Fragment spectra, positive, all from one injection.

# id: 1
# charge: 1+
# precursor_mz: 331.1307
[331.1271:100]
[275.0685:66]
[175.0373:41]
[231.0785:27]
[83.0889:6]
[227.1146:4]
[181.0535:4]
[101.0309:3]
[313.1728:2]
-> Losses from the precursor: C4H8 to 275.0685. Formula candidates: C15H24O6P+, score 0.63; C20H20NaO3+, score 0.14. Top candidate: [M+H]+ of C15H23O6P. If C15H24O6P+: fragments: 275.0685 C11H16O6P+, 231.0785 C10H16O4P+, 175.0373 C3H12O6P+. Elutes at 4.6 min.

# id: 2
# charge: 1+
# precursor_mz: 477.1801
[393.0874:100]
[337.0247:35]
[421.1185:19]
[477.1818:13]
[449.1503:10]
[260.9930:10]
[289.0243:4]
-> Losses from the precursor: C2H4 to 449.1503, C4H8 to 421.1185. Formula candidates: C22H29N4O6S+, score 0.25. Elutes at 4.6 min.

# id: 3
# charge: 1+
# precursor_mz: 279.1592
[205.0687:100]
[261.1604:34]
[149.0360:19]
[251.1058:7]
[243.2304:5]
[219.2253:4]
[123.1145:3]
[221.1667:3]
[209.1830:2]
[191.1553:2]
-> The ion is C16H23O4+. A better scan would help confirm this. Much of the strong signal is not assigned to this ion. Elutes at 4.7 min.

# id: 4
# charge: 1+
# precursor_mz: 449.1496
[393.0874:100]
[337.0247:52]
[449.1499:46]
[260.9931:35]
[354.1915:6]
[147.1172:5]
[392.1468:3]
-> Losses from the precursor: C4H8 to 393.0874. Fragments with one fitting formula: 147.1172 C11H15+. Elutes at 4.8 min.

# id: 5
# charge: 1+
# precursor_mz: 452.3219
[163.1333:100] C8H19O3+
[145.1227:65] C8H17O2+
[155.0707:64] C8H11O3+
[317.1967:57]
[217.1078:38] C10H17O5+
[255.1599:31]
[157.0863:20] C8H13O3+
[261.1341:14]
[173.0813:14] C8H13O4+
[107.0704:10] C4H11O3+
-> Likely Bis[2-(2-butoxyethoxy)ethyl] hexandioate, CCCCOCCOCCOC(=O)CCCCC(=O)OCCOCCOCCCC (C22H42O8, [M+NH4]+). Elutes at 4.9 min.
Possible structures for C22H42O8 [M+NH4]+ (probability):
  Bis[2-(2-butoxyethoxy)ethyl] hexandioate, CCCCOCCOCCOC(=O)CCCCC(=O)OCCOCCOCCCC 72%
  bis[2-[2-(2-methylpropoxy)ethoxy]ethyl] hexanedioate, CC(C)COCCOCCOC(=O)CCCCC(=O)OCCOCCOCC(C)C 7%
  bis[2-(2-butoxyethoxy)ethyl] 3-methylpentanedioate, CCCCOCCOCCOC(=O)CC(C)CC(=O)OCCOCCOCCCC 3%
  something else 18%

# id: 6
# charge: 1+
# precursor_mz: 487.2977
[375.1730:100] C21H28O4P+
[319.1100:18] C17H20O4P+
[431.2356:14] C25H36O4P+
-> Tentatively CC(C)(C)c1cc2c(c(C(C)(C)C)c1)OP(=O)(O)Oc1c(cc(C(C)(C)C)cc1C(C)(C)C)C2 (C29H43O4P, [M+H]+). Class: Organic phosphoric acids and derivatives. Elutes at 4.9 min.
Possible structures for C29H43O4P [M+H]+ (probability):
  CC(C)(C)c1cc2c(c(C(C)(C)C)c1)OP(=O)(O)Oc1c(cc(C(C)(C)C)cc1C(C)(C)C)C2 53%
  CC(C)(C)c1ccc2c(C(C)(C)C)c1Cc1c(C(C)(C)C)ccc(c1C(C)(C)C)OP(=O)(O)O2 4%
  COP1(=O)Oc2c(cc(C(C)(C)C)cc2C(C)(C)C)-c2cc(C(C)(C)C)cc(C(C)(C)C)c2O1 4%
  CC(C)(C)c1cc2c(c(C(C)(C)C)c1)Cc1c(cc(C(C)(C)C)cc1C(C)(C)C)OP(=O)(O)O2 4%
  something else 35%

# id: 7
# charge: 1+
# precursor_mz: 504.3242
[375.1728:100] C21H28O4P+
[431.2352:74] C25H36O4P+
[487.2985:21] C29H44O4P+
[217.0994:14] C10H18O3P+
[448.1748:13]
[447.1715:7]
[218.1028:7]
[319.1104:6] C17H20O4P+
[354.1912:4]
[353.1861:3]
-> Tentative composition C29H47NO4P+. Elutes at 4.9 min.
Possible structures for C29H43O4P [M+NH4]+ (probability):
  CC(C)(C)c1cc2c(c(C(C)(C)C)c1)OP(=O)(O)Oc1c(cc(C(C)(C)C)cc1C(C)(C)C)C2 47%
  something else 53%

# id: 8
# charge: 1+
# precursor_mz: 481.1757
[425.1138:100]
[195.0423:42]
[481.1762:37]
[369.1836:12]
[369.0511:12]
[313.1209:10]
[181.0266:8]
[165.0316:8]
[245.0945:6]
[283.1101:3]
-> Losses from the precursor: C4H8 to 425.1138. Formula candidates: C20H35O9P2+, score 0.40. Elutes at 5.0 min.

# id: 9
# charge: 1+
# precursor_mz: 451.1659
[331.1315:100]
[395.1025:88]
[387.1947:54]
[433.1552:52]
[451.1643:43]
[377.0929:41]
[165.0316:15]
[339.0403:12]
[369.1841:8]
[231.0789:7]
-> Losses from the precursor: H2O to 433.1552, C4H8 to 395.1025. Elutes at 5.1 min.

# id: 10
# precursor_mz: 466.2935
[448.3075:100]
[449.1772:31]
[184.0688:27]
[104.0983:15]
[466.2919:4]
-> The ion is C22H45NO7P+. A better scan would help confirm this. Much of the strong signal is not assigned to this ion. Elutes at 5.1 min.

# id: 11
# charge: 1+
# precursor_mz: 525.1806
[469.1186:100] C21H27O8P2+
[337.0248:46] C11H15O8P2+
[413.0563:38] C17H19O8P2+
[525.1826:37] C25H35O8P2+ (precursor)
[239.0474:5] C11H12O4P+
[147.1173:5] C11H15+
-> Tentative composition C25H35O8P2+. Elutes at 5.2 min.
Possible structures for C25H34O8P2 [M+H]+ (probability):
  CC(C)(C)c1ccc(OP2(=O)OCC3(COP(=O)(Oc4ccccc4)OC3)CO2)c(C(C)(C)C)c1 (in silico) 13%
  something else 87%

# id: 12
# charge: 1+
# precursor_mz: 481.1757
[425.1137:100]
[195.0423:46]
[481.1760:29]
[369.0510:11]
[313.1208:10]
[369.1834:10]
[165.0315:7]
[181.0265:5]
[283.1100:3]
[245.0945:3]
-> Losses from the precursor: C4H8 to 425.1137. Formula candidates: C20H35O9P2+, score 0.38. Elutes at 5.4 min.

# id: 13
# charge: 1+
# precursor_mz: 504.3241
[375.1732:100] C21H28O4P+
[431.2355:69] C25H36O4P+
[487.2990:22] C29H44O4P+
[319.1102:6] C17H20O4P+
-> Tentative composition C29H47NO4P+. Elutes at 5.5 min.
Possible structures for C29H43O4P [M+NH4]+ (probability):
  CC(C)(C)c1cc2c(c(C(C)(C)C)c1)OP(=O)(O)Oc1c(cc(C(C)(C)C)cc1C(C)(C)C)C2 47%
  something else 53%

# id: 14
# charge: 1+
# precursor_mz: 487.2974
[375.1730:100] C21H28O4P+
[319.1101:20] C17H20O4P+
[431.2356:15] C25H36O4P+
-> Tentatively CC(C)(C)c1cc2c(c(C(C)(C)C)c1)OP(=O)(O)Oc1c(cc(C(C)(C)C)cc1C(C)(C)C)C2 (C29H43O4P, [M+H]+). Class: Organic phosphoric acids and derivatives. Elutes at 5.6 min.
Possible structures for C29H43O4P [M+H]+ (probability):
  CC(C)(C)c1cc2c(c(C(C)(C)C)c1)OP(=O)(O)Oc1c(cc(C(C)(C)C)cc1C(C)(C)C)C2 54%
  CC(C)(C)c1ccc2c(C(C)(C)C)c1Cc1c(C(C)(C)C)ccc(c1C(C)(C)C)OP(=O)(O)O2 4%
  COP1(=O)Oc2c(cc(C(C)(C)C)cc2C(C)(C)C)-c2cc(C(C)(C)C)cc(C(C)(C)C)c2O1 4%
  CC(C)(C)c1cc2c(c(C(C)(C)C)c1)Cc1c(cc(C(C)(C)C)cc1C(C)(C)C)OP(=O)(O)O2 4%
  something else 34%

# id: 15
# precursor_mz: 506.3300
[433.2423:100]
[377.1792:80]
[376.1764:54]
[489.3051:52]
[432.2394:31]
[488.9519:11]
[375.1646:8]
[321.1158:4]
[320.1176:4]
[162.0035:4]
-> Tentative composition C29H47NO4P+. What was isolated is the M+2 isotope of that ion. Elutes at 5.8 min.

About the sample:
Species: Homo sapiens
Instrument: LTQ Velos ETD
Method: lipidomics LC-MS/MS positive mode
Material: cerebrospinal fluid
Clinical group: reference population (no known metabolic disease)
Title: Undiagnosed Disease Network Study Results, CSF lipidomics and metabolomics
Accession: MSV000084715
